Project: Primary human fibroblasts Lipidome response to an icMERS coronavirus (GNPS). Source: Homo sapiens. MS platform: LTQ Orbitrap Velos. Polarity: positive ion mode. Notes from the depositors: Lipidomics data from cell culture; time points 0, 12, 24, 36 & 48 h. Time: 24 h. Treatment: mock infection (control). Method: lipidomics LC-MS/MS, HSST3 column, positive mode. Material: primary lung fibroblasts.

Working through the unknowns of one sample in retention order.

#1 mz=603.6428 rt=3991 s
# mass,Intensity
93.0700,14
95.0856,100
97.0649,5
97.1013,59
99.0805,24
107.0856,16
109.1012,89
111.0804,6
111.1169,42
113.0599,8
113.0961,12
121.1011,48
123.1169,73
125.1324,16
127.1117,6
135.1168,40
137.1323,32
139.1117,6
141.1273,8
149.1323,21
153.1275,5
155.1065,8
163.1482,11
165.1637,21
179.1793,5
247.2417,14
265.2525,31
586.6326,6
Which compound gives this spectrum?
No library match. Tentative formulas, best first: C42H83O+ (97% of fragment height). The first would be C42H82O as [M+H]+. Assuming C42H83O+: peaks explained: 265.2525 C18H33O+, 247.2417 C18H31+, 179.1793 C13H23+, 165.1637 C12H21+, 163.1482 C12H19+, 153.1275 C10H17O+, 149.1323 C11H17+, 141.1273 C9H17O+, 139.1117 C9H15O+, 137.1323 C10H17+, 135.1168 C10H15+, 127.1117 C8H15O+, 125.1324 C9H17+, 123.1169 C9H15+, 121.1011 C9H13+, 113.0961 C7H13O+, 111.1169 C8H15+, 111.0804 C7H11O+, 109.1012 C8H13+, 107.0856 C8H11+, 99.0805 C6H11O+, 97.1013 C7H13+, 97.0649 C6H9O+, 95.0856 C7H11+, 93.0700 C7H9+.

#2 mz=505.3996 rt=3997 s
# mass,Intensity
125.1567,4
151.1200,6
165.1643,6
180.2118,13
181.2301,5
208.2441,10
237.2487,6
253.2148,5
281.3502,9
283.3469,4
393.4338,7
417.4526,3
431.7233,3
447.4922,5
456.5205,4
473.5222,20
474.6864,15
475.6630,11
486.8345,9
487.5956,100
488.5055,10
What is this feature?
Tentative composition C30H53N2O4+. This scan alone may not settle the call.

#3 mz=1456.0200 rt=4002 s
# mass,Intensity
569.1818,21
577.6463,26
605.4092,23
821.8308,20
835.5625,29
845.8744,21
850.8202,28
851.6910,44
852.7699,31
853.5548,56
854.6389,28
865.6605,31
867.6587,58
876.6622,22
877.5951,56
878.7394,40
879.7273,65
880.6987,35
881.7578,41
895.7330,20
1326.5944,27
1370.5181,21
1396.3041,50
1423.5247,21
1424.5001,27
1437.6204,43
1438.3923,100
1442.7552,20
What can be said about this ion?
Tentative composition C81H149O17P2+. Another ion of the same compound would help confirm this. Much of the strong signal is not assigned to this ion.

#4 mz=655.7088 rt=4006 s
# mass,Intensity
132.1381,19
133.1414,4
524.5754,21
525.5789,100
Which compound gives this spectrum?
Reads as inorganic or metal-containing ion.

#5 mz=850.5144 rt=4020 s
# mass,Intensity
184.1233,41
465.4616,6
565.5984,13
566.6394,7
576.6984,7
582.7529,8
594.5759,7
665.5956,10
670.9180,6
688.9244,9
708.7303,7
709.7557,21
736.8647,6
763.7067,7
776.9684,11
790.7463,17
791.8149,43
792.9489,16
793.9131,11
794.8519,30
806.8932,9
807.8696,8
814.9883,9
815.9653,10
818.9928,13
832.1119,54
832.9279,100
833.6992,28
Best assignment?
Tentative composition C46H77NO11P+. This scan alone may not settle the call.

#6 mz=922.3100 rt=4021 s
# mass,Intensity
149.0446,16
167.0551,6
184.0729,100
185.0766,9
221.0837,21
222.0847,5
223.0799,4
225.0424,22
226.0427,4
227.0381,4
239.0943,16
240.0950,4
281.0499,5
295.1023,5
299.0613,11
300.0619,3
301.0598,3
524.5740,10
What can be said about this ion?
Reads as siloxane background ion.

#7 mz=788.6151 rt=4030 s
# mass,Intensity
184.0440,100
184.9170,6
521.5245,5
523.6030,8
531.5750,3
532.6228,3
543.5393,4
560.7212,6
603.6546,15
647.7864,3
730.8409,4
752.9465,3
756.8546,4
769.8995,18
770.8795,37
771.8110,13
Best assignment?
Tentative composition C44H87NO8P+.

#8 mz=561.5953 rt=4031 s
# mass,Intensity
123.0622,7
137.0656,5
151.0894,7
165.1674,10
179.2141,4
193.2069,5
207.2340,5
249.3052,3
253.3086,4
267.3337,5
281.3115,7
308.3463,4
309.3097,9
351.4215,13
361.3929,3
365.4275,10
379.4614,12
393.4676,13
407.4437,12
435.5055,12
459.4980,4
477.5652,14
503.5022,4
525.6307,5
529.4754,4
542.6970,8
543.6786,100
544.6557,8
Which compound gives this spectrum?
Tentative composition C39H77O+. Another ion of the same compound would help confirm this.

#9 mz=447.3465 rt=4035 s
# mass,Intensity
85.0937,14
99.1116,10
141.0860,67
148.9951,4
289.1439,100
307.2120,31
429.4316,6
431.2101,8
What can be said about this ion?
Tentative composition C28H47O4+. Much of the strong signal is not assigned to this ion.

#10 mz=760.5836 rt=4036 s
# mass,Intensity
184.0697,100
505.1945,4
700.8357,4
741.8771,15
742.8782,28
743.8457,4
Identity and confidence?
Ion formula C42H83NO8P+; adduct and structure open.

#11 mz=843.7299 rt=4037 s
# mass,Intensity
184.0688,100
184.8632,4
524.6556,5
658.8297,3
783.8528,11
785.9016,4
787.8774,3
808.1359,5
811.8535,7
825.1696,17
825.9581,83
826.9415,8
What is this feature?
Tentative composition C49H100N2O6P+.

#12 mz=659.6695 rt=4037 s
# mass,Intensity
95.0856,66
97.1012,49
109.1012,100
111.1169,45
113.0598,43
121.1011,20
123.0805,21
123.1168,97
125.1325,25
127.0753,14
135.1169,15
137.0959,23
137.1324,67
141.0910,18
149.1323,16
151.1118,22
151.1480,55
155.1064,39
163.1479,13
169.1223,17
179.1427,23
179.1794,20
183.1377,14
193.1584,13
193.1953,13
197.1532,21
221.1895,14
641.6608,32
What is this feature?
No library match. Tentative formulas, best first: C45H87O2+ (100% of fragment height). Assuming C45H87O2+: main product ions: 641.6608 C45H85O+, 221.1895 C15H25O+, 197.1532 C12H21O2+, 193.1953 C14H25+, 193.1584 C13H21O+, 183.1377 C11H19O2+, 179.1794 C13H23+, 179.1427 C12H19O+, 169.1223 C10H17O2+, 163.1479 C12H19+, 155.1064 C9H15O2+, 151.1480 C11H19+, 151.1118 C10H15O+, 149.1323 C11H17+, 141.0910 C8H13O2+, 137.1324 C10H17+, 137.0959 C9H13O+, 135.1169 C10H15+, 127.0753 C7H11O2+, 125.1325 C9H17+, 123.1168 C9H15+, 123.0805 C8H11O+, 121.1011 C9H13+, 113.0598 C6H9O2+, 111.1169 C8H15+, 109.1012 C8H13+, 97.1012 C7H13+, 95.0856 C7H11+. Precursor loses H2O to 641.6608.

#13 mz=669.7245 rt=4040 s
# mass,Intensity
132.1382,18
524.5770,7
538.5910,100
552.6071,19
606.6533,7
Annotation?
Reads as inorganic or metal-containing ion. This scan alone may not settle the call.

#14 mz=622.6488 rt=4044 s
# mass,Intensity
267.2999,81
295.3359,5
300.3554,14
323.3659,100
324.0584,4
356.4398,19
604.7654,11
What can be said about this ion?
Ion formula C41H84NO2+; adduct and structure open.

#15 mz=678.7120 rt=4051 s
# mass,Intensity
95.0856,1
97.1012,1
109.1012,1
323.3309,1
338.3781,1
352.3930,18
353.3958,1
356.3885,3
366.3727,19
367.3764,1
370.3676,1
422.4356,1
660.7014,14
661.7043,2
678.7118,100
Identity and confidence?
Reads as inorganic or metal-containing ion. This scan alone may not settle the call.

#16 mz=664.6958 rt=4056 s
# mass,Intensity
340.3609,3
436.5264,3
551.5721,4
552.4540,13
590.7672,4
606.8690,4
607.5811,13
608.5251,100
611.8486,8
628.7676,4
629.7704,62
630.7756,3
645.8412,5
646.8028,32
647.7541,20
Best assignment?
Reads as inorganic or metal-containing ion.

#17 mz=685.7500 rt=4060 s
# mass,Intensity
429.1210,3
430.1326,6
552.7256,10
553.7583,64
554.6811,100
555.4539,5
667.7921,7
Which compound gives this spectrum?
Reads as inorganic or metal-containing ion. This scan alone may not settle the call.

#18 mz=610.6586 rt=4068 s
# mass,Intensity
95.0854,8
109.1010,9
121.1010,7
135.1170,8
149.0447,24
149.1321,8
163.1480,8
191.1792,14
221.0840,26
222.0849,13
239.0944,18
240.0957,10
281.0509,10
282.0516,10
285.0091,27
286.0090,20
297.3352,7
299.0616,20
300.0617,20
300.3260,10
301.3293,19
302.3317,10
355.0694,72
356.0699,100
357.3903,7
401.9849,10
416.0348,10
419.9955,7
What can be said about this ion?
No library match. No formula scored well. Fragments with one fitting formula: 163.1480 C12H19+, 135.1170 C10H15+, 121.1010 C9H13+, 109.1010 C8H13+, 95.0854 C7H11+.

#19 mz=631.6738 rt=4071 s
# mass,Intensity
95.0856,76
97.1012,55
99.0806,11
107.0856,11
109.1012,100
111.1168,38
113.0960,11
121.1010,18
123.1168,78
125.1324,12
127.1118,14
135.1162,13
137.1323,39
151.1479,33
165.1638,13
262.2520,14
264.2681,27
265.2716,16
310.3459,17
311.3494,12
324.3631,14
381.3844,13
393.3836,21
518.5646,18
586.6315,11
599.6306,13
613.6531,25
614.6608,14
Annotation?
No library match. Tentative formulas, best first: C44H87O+ (61% of fragment height). Fragments with one fitting formula: 165.1638 C12H21+, 151.1479 C11H19+, 137.1323 C10H17+, 125.1324 C9H17+, 123.1168 C9H15+, 121.1010 C9H13+, 111.1168 C8H15+, 109.1012 C8H13+, 107.0856 C8H11+, 97.1012 C7H13+, 95.0856 C7H11+.
